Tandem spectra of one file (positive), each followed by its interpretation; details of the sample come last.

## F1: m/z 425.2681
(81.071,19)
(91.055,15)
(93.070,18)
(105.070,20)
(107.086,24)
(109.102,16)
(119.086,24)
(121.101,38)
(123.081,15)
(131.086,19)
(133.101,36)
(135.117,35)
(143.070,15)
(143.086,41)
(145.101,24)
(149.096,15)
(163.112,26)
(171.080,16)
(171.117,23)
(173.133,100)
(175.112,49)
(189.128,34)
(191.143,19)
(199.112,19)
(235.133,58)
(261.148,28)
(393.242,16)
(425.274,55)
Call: Precursor loses CH4O to 393.242. Small ions: 173.133 C13H17+, 171.117 C13H15+, 163.112 C11H15O+, 149.096 C10H13O+, 145.101 C11H13+, 143.086 C11H11+, 143.070 C7H11O3+, 135.117 C10H15+, 133.101 C10H13+, 131.086 C10H11+, 123.081 C8H11O+, 121.101 C9H13+, 119.086 C9H11+, 109.102 C8H13+, 107.086 C8H11+, 105.070 C8H9+, 93.070 C7H9+, 91.055 C7H7+, 81.071 C6H9+. No confident formula. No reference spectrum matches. Observed at 11.1 min.

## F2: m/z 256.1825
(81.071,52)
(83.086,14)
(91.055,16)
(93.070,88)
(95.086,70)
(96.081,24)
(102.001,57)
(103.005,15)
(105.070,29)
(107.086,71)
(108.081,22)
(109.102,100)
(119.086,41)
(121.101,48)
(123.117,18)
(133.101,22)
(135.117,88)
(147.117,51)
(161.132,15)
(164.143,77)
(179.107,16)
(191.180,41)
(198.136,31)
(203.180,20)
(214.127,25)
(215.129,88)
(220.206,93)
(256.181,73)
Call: Precursor loses HCl to 220.206. Small ions: 164.143 C11H18N+, 161.132 C12H17+, 147.117 C11H15+, 135.117 C10H15+, 133.101 C10H13+, 123.117 C9H15+, 121.101 C9H13+, 119.086 C9H11+, 109.102 C8H13+, 108.081 C7H10N+, 107.086 C8H11+, 105.070 C8H9+, 96.081 C6H10N+, 95.086 C7H11+, 93.070 C7H9+, 91.055 C7H7+, 83.086 C6H11+, 81.071 C6H9+. No confident formula. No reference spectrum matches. Observed at 9.4 min.

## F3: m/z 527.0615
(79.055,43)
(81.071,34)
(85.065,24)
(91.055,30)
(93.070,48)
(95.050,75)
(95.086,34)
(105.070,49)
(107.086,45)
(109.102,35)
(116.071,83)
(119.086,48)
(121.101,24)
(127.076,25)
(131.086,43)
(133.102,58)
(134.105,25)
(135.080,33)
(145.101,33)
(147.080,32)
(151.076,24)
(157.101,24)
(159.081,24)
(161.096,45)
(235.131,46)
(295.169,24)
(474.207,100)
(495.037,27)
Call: Precursor loses CH4O to 495.037. Small ions: 161.096 C11H13O+, 157.101 C12H13+, 147.080 C10H11O+, 133.102 C10H13+, 131.086 C10H11+, 127.076 C7H11O2+, 121.101 C9H13+, 119.086 C9H11+, 116.071 C5H10NO2+, 109.102 C8H13+, 107.086 C8H11+, 105.070 C8H9+, 95.050 C6H7O+, 93.070 C7H9+, 91.055 C7H7+, 85.065 C5H9O+, 79.055 C6H7+. No confident formula. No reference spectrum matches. Observed at 10.7 min.

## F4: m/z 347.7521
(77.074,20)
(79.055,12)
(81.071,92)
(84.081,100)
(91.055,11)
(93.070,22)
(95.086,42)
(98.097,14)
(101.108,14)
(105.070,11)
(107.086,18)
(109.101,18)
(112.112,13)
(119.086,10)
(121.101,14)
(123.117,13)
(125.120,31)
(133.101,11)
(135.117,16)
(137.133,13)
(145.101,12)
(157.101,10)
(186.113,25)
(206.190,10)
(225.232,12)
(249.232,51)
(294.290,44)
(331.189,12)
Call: Small ions: 145.101 C11H13+, 137.133 C10H17+, 135.117 C10H15+, 133.101 C10H13+, 123.117 C9H15+, 121.101 C9H13+, 119.086 C9H11+, 112.112 C7H14N+, 109.101 C8H13+, 107.086 C8H11+, 105.070 C8H9+, 101.108 C5H13N2+, 98.097 C6H12N+, 95.086 C7H11+, 93.070 C7H9+, 91.055 C7H7+, 84.081 C5H10N+, 81.071 C6H9+, 79.055 C6H7+. No confident formula. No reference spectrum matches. Observed at 9.3 min.

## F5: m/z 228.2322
(79.055,1) <C6H7+>
(81.071,12) <C6H9+>
(83.086,6) <C6H11+>
(84.082,3) <C5H10N+>
(85.065,1) <C5H9O+>
(85.102,1) <C6H13+>
(93.070,1) <C7H9+>
(95.086,14) <C7H11+>
(97.102,4) <C7H13+>
(107.086,1) <C8H11+>
(108.089,1)
(109.102,6) <C8H13+>
(111.117,2) <C8H15+>
(123.117,2) <C9H15+>
(136.084,1)
(137.132,1)
(147.117,1)
(175.148,1)
(210.221,4) <C14H28N+ loss of H2O>
(228.232,100) <precursor>
Call: C14H30NO+; most likely C14H29NO as [M+H]+. No structure assigned. Observed at 9.3 min.

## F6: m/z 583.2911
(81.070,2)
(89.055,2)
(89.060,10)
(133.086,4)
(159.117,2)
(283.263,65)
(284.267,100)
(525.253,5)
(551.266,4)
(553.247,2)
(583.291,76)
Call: Best ion formula, uncertain: C34H39N4O5+. This ion alone may not settle the call. Observed at 11.4 min.

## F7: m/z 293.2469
(79.055,14) <C6H7+>
(81.071,85) <C6H9+>
(83.086,8) <C6H11+>
(91.055,10) <C7H7+>
(93.070,22) <C7H9+>
(95.086,100) <C7H11+>
(97.102,8) <C7H13+>
(107.086,12) <C8H11+>
(109.065,8) <C7H9O+>
(109.102,59) <C8H13+>
(119.086,13) <C9H11+>
(121.102,22) <C9H13+>
(123.117,35) <C9H15+>
(133.101,13) <C10H13+>
(135.117,15) <C10H15+>
(137.133,18) <C10H17+>
(145.101,12) <C11H13+>
(147.117,8) <C11H15+>
(149.096,13) <C10H13O+>
(151.149,7) <C11H19+>
(159.117,16) <C12H15+>
(163.148,8) <C12H19+>
(173.133,12)
(177.165,10) <C13H21+>
(187.150,8)
(243.211,19) <C18H27+ loss of CH6O2>
(261.221,11) <C18H29O+ loss of CH4O>
(293.248,38) <precursor>
Call: A weak lead: FA 18:3 methyl ester, C19H32O2, [M+H]+. Observed at 11.4 min.

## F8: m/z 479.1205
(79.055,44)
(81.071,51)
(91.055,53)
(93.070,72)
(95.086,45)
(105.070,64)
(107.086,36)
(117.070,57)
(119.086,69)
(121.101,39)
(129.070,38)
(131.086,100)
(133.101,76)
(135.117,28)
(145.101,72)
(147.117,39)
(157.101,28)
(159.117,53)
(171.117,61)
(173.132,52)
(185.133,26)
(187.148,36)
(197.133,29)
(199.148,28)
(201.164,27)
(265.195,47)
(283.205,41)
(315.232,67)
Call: Small ions: 173.132 C13H17+, 171.117 C13H15+, 159.117 C12H15+, 145.101 C11H13+, 135.117 C10H15+, 133.101 C10H13+, 131.086 C10H11+, 129.070 C10H9+, 121.101 C9H13+, 119.086 C9H11+, 117.070 C9H9+, 107.086 C8H11+, 105.070 C8H9+, 95.086 C7H11+, 93.070 C7H9+, 91.055 C7H7+, 81.071 C6H9+, 79.055 C6H7+. No confident formula. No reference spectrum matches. Observed at 11.3 min.

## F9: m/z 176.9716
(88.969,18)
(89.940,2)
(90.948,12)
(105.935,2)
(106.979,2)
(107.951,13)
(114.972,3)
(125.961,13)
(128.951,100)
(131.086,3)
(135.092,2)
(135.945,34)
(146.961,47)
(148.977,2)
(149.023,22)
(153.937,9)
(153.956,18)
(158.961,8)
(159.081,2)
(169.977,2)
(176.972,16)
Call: Reads as inorganic or metal-containing ion. Observed at 13.4 min.

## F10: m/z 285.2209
(81.070,13) <C6H9+>
(95.086,14) <C7H11+>
(105.070,9) <C8H9+>
(109.101,7) <C8H13+>
(117.070,9) <C9H9+>
(119.086,11) <C9H11+>
(121.101,9) <C9H13+>
(129.070,12) <C10H9+>
(131.086,20) <C10H11+>
(133.101,8) <C10H13+>
(135.117,7) <C10H15+>
(141.070,9) <C11H9+>
(143.085,9) <C11H11+>
(145.101,12) <C11H13+>
(157.101,12) <C12H13+>
(159.117,9) <C12H15+>
(169.101,9) <C13H13+>
(171.117,10) <C13H15+>
(173.132,14) <C13H17+>
(183.117,9) <C14H15+>
(185.133,11) <C14H17+>
(187.148,9) <C14H19+ loss of C6H10O>
(197.133,9) <C15H17+ loss of C5H12O>
(201.164,13) <C15H21+ loss of C5H8O>
(211.148,13) <C16H19+ loss of C4H10O>
(225.164,7) <C17H21+ loss of C3H8O>
(267.210,36)
(285.221,100) <precursor>
Call: Ion formula C20H29O+; adduct and structure open. Likely class: Fatty Acyls. Observed at 11.3 min.

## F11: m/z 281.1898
(79.055,34) <C6H7+>
(81.070,79) <C6H9+>
(91.055,49) <C7H7+>
(93.070,52) <C7H9+>
(95.086,68) <C7H11+>
(105.070,55) <C8H9+>
(107.086,55) <C8H11+>
(109.101,47) <C8H13+>
(119.086,88) <C9H11+>
(121.101,66) <C9H13+>
(131.086,37) <C10H11+>
(133.101,77) <C10H13+>
(143.085,50) <C11H11+>
(145.101,42) <C11H13+>
(147.117,60) <C11H15+>
(157.101,39) <C12H13+>
(161.096,38) <C11H13O+>
(161.132,31) <C12H17+>
(171.117,47) <C13H15+>
(175.112,38) <C12H15O+>
(185.133,32) <C14H17+ loss of C6H8O>
(189.127,42) <C13H17O+ loss of C7H8>
(221.133,44) <C17H17+ loss of C3H8O>
(221.154,45)
(249.148,98)
(249.185,36)
(263.180,30) <C20H23+ loss of H2O>
(281.191,100) <precursor>
Call: Ion formula C20H25O+; adduct and structure open. Observed at 10.0 min.

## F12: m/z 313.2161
(79.055,7) <C6H7+>
(81.070,12) <C6H9+>
(91.055,9) <C7H7+>
(93.070,10) <C7H9+>
(95.086,12) <C7H11+>
(105.070,10) <C8H9+>
(107.086,8) <C8H11+>
(109.101,7) <C8H13+>
(119.086,11) <C9H11+>
(129.070,14) <C10H9+>
(131.086,10) <C10H11+>
(133.101,11) <C10H13+>
(135.117,8) <C10H15+>
(143.085,12) <C11H11+>
(157.101,13) <C12H13+>
(165.091,10) <C10H13O2+>
(169.101,8) <C13H13+>
(171.117,12) <C13H15+>
(183.117,8) <C14H15+>
(185.133,9) <C14H17+>
(197.132,8) <C15H17+>
(207.137,26) <C13H19O2+>
(239.143,7) <C17H19O+ loss of C4H10O>
(239.180,8) <C18H23+ loss of C3H6O2>
(249.148,100)
(263.179,7)
(281.174,27)
(313.216,22) <precursor>
Call: Best ion formula, uncertain: C21H29O2+. Observed at 10.4 min.

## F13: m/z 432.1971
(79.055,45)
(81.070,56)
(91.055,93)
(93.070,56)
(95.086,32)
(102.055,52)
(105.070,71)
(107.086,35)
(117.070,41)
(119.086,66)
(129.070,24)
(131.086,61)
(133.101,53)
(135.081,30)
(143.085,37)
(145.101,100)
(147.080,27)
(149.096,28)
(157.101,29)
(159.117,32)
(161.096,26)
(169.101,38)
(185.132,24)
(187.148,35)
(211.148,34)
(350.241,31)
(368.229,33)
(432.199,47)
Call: Small ions: 169.101 C13H13+, 161.096 C11H13O+, 149.096 C10H13O+, 147.080 C10H11O+, 145.101 C11H13+, 143.085 C11H11+, 135.081 C9H11O+, 133.101 C10H13+, 131.086 C10H11+, 129.070 C10H9+, 119.086 C9H11+, 117.070 C9H9+, 107.086 C8H11+, 105.070 C8H9+, 102.055 C4H8NO2+, 95.086 C7H11+, 93.070 C7H9+, 91.055 C7H7+, 81.070 C6H9+, 79.055 C6H7+. Candidate ion formulas, none certain: C18H30N3O9+ 0.49; C27H27FNO3+ 0.13. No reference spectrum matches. Observed at 9.2 min.

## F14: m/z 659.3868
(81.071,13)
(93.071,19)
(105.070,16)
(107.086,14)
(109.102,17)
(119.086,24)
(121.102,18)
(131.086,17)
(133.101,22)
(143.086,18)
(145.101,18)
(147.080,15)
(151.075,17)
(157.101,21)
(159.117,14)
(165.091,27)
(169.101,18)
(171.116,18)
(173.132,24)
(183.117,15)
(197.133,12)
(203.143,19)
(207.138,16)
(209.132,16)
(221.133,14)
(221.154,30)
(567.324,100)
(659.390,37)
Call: Small ions: 173.132 C13H17+, 159.117 C12H15+, 157.101 C12H13+, 145.101 C11H13+, 143.086 C11H11+, 133.101 C10H13+, 131.086 C10H11+, 121.102 C9H13+, 119.086 C9H11+, 109.102 C8H13+, 107.086 C8H11+, 105.070 C8H9+, 93.071 C7H9+, 81.071 C6H9+. No confident formula. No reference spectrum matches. Observed at 11.0 min.

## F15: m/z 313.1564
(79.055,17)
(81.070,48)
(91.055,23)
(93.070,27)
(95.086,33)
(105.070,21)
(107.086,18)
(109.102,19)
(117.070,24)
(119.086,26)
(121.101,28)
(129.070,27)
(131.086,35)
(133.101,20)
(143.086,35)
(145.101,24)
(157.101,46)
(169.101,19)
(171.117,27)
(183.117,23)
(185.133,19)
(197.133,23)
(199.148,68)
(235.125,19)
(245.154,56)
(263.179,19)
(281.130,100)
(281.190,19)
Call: Precursor loses CH4O to 281.130. Candidate ion formulas, none certain: C16H26O4P+ 0.59; C17H26ClO3+ 0.11. The first would be C16H25O4P as [M+H]+. If C16H26O4P+: main product ions: 281.130 C15H22O3P+, 199.148 C15H19+, 197.133 C15H17+, 185.133 C14H17+, 183.117 C14H15+, 171.117 C13H15+, 169.101 C13H13+, 157.101 C12H13+, 145.101 C11H13+, 143.086 C11H11+, 133.101 C10H13+, 131.086 C10H11+, 129.070 C10H9+, 121.101 C9H13+, 119.086 C9H11+, 117.070 C9H9+, 109.102 C8H13+, 107.086 C8H11+, 105.070 C8H9+, 95.086 C7H11+, 93.070 C7H9+, 91.055 C7H7+, 81.070 C6H9+, 79.055 C6H7+. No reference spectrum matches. Observed at 10.2 min.

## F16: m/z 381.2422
(79.055,30) <C6H7+>
(81.070,56) <C6H9+>
(91.055,32) <C7H7+>
(93.070,44) <C7H9+>
(95.050,45) <C6H7O+>
(95.086,56) <C7H11+>
(105.070,65) <C8H9+>
(107.086,36) <C8H11+>
(109.065,29) <C7H9O+>
(109.101,36) <C8H13+>
(119.086,51) <C9H11+>
(121.101,49) <C9H13+>
(131.086,31) <C10H11+>
(133.101,100) <C10H13+>
(134.105,66)
(135.080,28) <C9H11O+>
(143.086,30) <C11H11+>
(145.101,45) <C11H13+>
(151.075,38) <C9H11O2+>
(157.101,35) <C12H13+>
(159.081,32) <C11H11O+>
(159.117,45) <C12H15+>
(171.117,53) <C13H15+>
(173.096,36) <C12H13O+>
(183.117,34) <C14H15+>
(201.128,44) <C14H17O+>
(349.147,28)
(381.243,61) <precursor>
Call: Best ion formula, uncertain: C25H33O3+. Observed at 10.5 min.

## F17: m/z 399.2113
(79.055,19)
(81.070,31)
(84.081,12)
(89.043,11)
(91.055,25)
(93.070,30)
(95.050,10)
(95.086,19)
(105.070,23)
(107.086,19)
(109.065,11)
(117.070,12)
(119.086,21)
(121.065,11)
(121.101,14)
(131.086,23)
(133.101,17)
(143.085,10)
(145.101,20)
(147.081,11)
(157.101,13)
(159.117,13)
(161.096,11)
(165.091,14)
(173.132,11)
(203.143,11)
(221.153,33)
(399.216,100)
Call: Small ions: 173.132 C13H17+, 159.117 C12H15+, 157.101 C12H13+, 145.101 C11H13+, 133.101 C10H13+, 131.086 C10H11+, 121.101 C9H13+, 121.065 C8H9O+, 119.086 C9H11+, 117.070 C9H9+, 109.065 C7H9O+, 107.086 C8H11+, 105.070 C8H9+, 95.086 C7H11+, 95.050 C6H7O+, 93.070 C7H9+, 91.055 C7H7+, 84.081 C5H10N+, 81.070 C6H9+, 79.055 C6H7+. Candidate ion formulas, none certain: C19H31N2O7+ 0.14. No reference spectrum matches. Observed at 9.3 min.

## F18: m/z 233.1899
(79.055,36) <C6H7+>
(81.070,37) <C6H9+>
(91.055,52) <C7H7+>
(93.070,46) <C7H9+>
(95.086,35) <C7H11+>
(105.070,53) <C8H9+>
(107.086,41) <C8H11+>
(117.070,40) <C9H9+>
(119.086,53) <C9H11+>
(121.101,40) <C9H13+>
(131.086,68) <C10H11+>
(133.101,43) <C10H13+>
(145.101,86) <C11H13+ loss of C5H12O>
(149.060,56)
(149.096,36) <C10H13O+ loss of C6H12>
(159.080,47)
(159.117,96) <C12H15+ loss of C4H10O>
(173.096,100)
(173.132,93) <C13H17+ loss of C3H8O>
(177.091,29)
(187.112,58)
(187.148,47) <C14H19+ loss of C2H6O>
(191.106,30)
(201.091,29)
(205.122,73)
(215.107,42)
(215.143,51)
(233.188,45) <precursor>
Call: Ion formula C16H25O+; adduct and structure open. Observed at 9.6 min.

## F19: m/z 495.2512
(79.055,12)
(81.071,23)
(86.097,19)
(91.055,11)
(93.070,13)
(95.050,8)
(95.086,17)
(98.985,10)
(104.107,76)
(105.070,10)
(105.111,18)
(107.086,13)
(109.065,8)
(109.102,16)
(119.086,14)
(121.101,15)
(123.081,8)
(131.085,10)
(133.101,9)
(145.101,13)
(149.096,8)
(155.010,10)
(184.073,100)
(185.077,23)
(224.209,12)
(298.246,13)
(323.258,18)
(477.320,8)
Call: Small ions: 149.096 C10H13O+, 145.101 C11H13+, 133.101 C10H13+, 131.085 C10H11+, 123.081 C8H11O+, 121.101 C9H13+, 119.086 C9H11+, 109.102 C8H13+, 109.065 C7H9O+, 107.086 C8H11+, 105.070 C8H9+, 104.107 C5H14NO+, 95.086 C7H11+, 95.050 C6H7O+, 93.070 C7H9+, 91.055 C7H7+, 86.097 C5H12N+, 81.071 C6H9+, 79.055 C6H7+. No confident formula. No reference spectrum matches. Observed at 9.9 min.

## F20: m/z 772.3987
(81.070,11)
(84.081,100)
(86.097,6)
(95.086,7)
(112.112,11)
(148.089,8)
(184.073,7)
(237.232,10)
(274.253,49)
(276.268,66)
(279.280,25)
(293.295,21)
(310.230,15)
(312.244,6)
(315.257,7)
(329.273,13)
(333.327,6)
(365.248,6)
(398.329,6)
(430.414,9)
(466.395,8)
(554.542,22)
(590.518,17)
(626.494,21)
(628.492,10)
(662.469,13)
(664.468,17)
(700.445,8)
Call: Small ions: 112.112 C7H14N+, 95.086 C7H11+, 86.097 C5H12N+, 84.081 C5H10N+, 81.070 C6H9+. No confident formula. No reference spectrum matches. Observed at 9.7 min.

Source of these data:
Source given for the study: environmental samples
MS platform: Q Exactive
Preparation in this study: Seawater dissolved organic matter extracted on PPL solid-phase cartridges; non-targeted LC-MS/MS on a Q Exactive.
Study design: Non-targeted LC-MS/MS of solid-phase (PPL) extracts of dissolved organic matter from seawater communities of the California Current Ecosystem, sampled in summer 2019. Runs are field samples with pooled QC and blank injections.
Extract: PPL solid-phase extraction
Material: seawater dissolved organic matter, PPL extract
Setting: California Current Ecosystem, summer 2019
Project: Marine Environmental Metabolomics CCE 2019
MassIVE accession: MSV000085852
